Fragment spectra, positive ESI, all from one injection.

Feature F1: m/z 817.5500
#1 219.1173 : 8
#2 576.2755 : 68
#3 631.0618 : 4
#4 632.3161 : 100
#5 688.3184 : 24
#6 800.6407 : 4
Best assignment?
Best ion formula, uncertain: C48H73N4O7+. This scan alone may not settle the call. Eluted at 724 s.

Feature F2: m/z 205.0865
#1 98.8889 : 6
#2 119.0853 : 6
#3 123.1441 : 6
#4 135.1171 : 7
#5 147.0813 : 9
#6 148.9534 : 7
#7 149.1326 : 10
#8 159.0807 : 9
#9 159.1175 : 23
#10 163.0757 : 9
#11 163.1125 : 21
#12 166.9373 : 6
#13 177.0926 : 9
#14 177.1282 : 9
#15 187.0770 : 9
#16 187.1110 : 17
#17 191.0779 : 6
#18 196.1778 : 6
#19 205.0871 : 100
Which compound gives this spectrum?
The ion is C12H13O3+. Eluted at 763 s.

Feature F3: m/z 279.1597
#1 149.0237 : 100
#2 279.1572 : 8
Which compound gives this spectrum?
Ion C16H23O4+, likely [M+H]+ of C16H22O4; structure open. Likely class: Benzene and substituted derivatives. Confidence 0.90. Eluted at 769 s.
Possible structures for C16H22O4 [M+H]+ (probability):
- Dibutyl phthalate, CCCCOC(=O)c1ccccc1C(=O)OCCCC: 35%
- Diisobutyl phthalate, CC(C)COC(=O)c1ccccc1C(=O)OCC(C)C: 6%
- Octyl hydrogen phthalate, CCCCCCCCOC(=O)c1ccccc1C(=O)O: 6%
- not listed: 53%
Annotated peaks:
- 279.1572 C16H23O4+ (precursor)
- 149.0237 C8H5O3+

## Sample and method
Instrument: LTQ Velos ETD
Method: LC-MS/MS lipidomics, positive mode
Run type: pooled QC
Study: Undiagnosed Disease Network Study Results, CSF lipidomics and metabolomics
Tags: metabolomics, lipidomics, rare disease, cerebrospinal fluid, undiagnosed diseases
MassIVE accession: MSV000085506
